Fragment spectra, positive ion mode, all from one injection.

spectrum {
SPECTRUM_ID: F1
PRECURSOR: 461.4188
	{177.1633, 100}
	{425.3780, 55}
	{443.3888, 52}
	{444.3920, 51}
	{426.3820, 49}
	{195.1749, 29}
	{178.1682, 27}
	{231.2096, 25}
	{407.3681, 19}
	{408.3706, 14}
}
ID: Neutral losses: NH3 to 444.3920, H2O + NH3 to 426.3820. Formula candidates: C26H54N4NaO+ 0.20. Elutes at 14.4 min.

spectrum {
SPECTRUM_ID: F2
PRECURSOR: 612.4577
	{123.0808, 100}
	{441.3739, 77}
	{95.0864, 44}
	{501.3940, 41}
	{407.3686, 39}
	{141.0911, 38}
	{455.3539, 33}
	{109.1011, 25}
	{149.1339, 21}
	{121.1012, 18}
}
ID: Fragments with one fitting formula: 109.1011 C8H13+, 95.0864 C7H11+. Elutes at 14.5 min.

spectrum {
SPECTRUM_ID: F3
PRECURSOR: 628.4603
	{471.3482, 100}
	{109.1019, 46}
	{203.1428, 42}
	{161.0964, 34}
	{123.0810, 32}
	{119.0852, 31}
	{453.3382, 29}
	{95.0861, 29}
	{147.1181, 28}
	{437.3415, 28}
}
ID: Formula candidates: C38H62NO6+ 0.51. Under C38H62NO6+: fragments: 471.3482 C30H47O4+, 453.3382 C30H45O3+, 437.3415 C30H45O2+, 203.1428 C14H19O+, 161.0964 C11H13O+, 123.0810 C8H11O+, 119.0852 C9H11+, 109.1019 C8H13+, 95.0861 C7H11+. Elutes at 14.3 min.

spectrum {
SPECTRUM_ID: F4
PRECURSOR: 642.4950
	{589.4484, 100} "C36H61O6+ (loss of 2 H2O + NH3)"
	{313.2749, 72} "C19H37O3+"
	{277.1801, 72} "C17H25O3+"
	{590.4559, 23} "C36H62O6+•"
	{351.2173, 21} "C20H31O5+"
	{351.2519, 21}
	{137.0606, 19} "C8H9O2+"
	{277.2114, 15}
	{607.4592, 14} "C36H63O7+ (loss of H2O + NH3)"
	{249.1852, 11} "C16H25O2+"
}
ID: Likely formula C36H64O8 ([M+NH4]+, ion C36H68NO8+). Estimated probability 0.84. Elutes at 14.7 min.

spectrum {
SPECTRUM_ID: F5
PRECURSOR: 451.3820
	{433.3684, 100} "C28H49O3+ (loss of H2O)"
	{167.0707, 36} "C9H11O3+"
	{363.3271, 23} "C24H43O2+ (loss of C4H8O2)"
	{434.3714, 20}
	{365.2844, 12}
	{398.3526, 11}
	{399.3600, 9}
	{125.0600, 6} "C7H9O2+"
	{433.4286, 5}
	{155.0697, 4}
}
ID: Ion formula probably C28H51O4+. This scan alone may not settle the call. Estimated probability 0.71. Elutes at 14.5 min.

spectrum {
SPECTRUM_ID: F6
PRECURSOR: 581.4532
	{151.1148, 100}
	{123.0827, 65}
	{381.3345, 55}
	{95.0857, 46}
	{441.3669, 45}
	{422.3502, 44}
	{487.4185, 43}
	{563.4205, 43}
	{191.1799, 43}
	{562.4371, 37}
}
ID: Ion formula probably C38H61O4+. This scan alone may not settle the call. Elutes at 14.7 min.

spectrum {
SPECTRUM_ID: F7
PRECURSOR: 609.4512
	{469.3691, 100} "C31H49O3+"
	{175.1479, 86}
	{147.1174, 80}
	{609.4493, 77} "C39H61O5+ precursor"
	{145.1014, 70} "C11H13+"
	{189.1282, 66} "C13H17O+"
	{161.1337, 62}
	{149.1329, 61}
	{109.1015, 54} "C8H13+"
	{159.1167, 49}
}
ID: Ion formula probably C39H61O5+. Estimated probability 0.65. Elutes at 14.2 min.

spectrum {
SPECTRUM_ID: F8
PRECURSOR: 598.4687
	{381.3382, 100} "C24H45O3+"
	{321.3154, 29} "C22H41O+"
	{363.3268, 27} "C24H43O2+"
	{563.4326, 25} "C34H59O6+ (loss of H2O + NH3)"
	{123.0810, 21} "C8H11O+"
	{151.1115, 14} "C10H15O+"
	{382.3391, 14}
	{95.0855, 12} "C7H11+"
	{303.3072, 9} "C22H39+"
	{109.1019, 8} "C8H13+"
}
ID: Ion formula probably C34H64NO7+. Estimated probability 0.78. Elutes at 14.7 min.

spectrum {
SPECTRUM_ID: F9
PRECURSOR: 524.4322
	{429.3742, 100} "C29H49O2+ (loss of C2H9NO3)"
	{123.0808, 87} "C8H11O+"
	{141.0918, 53} "C8H13O2+"
	{489.3958, 26} "C31H53O4+ (loss of H2O + NH3)"
	{95.0861, 23} "C7H11+"
	{430.3742, 14}
	{289.2906, 13} "C21H37+"
	{109.1011, 11} "C8H13+"
	{401.3776, 8} "C28H49O+"
	{124.0843, 6}
}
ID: Ion formula probably C31H58NO5+. Estimated probability 0.81. Elutes at 14.7 min.

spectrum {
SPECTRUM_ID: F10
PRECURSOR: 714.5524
	{534.4896, 100} "C34H64NO3+"
	{262.2535, 85} "C18H32N+"
	{696.5433, 75} "C40H74NO8+ (loss of H2O)"
	{516.4792, 65} "C34H62NO2+"
	{697.5505, 27} "C40H75NO8+•"
	{535.4928, 21}
	{517.4784, 12} "C38H61+"
	{504.4818, 12} "C33H62NO2+"
	{280.2631, 9} "C18H34NO+"
	{263.2553, 9}
}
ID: Likely formula C40H75NO9 ([M+H]+, ion C40H76NO9+). Likely class: Sphingolipids. Estimated probability 0.95. Elutes at 14.6 min.

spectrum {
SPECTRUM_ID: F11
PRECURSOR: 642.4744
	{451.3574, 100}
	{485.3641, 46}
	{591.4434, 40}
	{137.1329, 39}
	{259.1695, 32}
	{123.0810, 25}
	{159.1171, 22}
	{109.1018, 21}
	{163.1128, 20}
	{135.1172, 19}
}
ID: Fragments with one fitting formula: 163.1128 C11H15O+, 137.1329 C10H17+, 109.1018 C8H13+. Elutes at 14.3 min.

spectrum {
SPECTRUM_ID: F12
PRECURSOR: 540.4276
	{267.1596, 100} "C15H23O4+"
	{123.0807, 76} "C8H11O+"
	{505.3904, 33} "C31H53O5+ (loss of H2O + NH3)"
	{289.2892, 33} "C21H37+"
	{141.0912, 31} "C8H13O2+"
	{313.2729, 29} "C19H37O3+"
	{95.0863, 26} "C7H11+"
	{429.3716, 23} "C29H49O2+"
	{489.3951, 17}
	{109.1015, 13} "C8H13+"
}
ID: Ion formula probably C31H58NO6+. Estimated probability 0.80. Elutes at 14.5 min.

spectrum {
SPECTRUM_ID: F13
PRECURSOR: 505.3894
	{123.0808, 100} "C8H11O+"
	{445.3671, 51} "C29H49O3+ (loss of C2H4O2)"
	{151.1118, 49} "C10H15O+"
	{207.1015, 47} "C12H15O3+"
	{95.0869, 37} "C7H11+"
	{337.3124, 36} "C22H41O2+"
	{505.3870, 25} "C31H53O5+ precursor"
	{489.3957, 22}
	{427.3595, 20} "C29H47O2+ (loss of C2H6O3)"
	{123.1141, 20}
}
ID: Ion formula probably C31H53O5+. Estimated probability 0.81. Elutes at 14.7 min.

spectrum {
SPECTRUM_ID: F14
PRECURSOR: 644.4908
	{487.3800, 100} "C31H51O4+"
	{453.3730, 48} "C31H49O2+"
	{123.1175, 23}
	{488.3830, 21}
	{109.1014, 16} "C8H13+"
	{593.4624, 13}
	{137.1326, 11} "C10H17+"
	{95.0858, 10} "C7H11+"
	{147.1178, 10}
	{135.1166, 10}
}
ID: Ion formula probably C39H66NO6+. Estimated probability 0.57. Elutes at 14.5 min.

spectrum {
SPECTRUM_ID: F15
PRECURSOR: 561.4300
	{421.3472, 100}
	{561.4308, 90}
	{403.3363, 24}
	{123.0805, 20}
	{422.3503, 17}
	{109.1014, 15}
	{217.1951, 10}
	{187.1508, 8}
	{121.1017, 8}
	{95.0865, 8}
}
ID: Fragments with one fitting formula: 109.1014 C8H13+, 95.0865 C7H11+. Elutes at 14.6 min.

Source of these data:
Source given for the study: eudicotyledons
Instrument: Maxis II q-TOF
Preparation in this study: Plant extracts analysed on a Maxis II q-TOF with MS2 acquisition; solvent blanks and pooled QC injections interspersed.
Project: Various plant parts
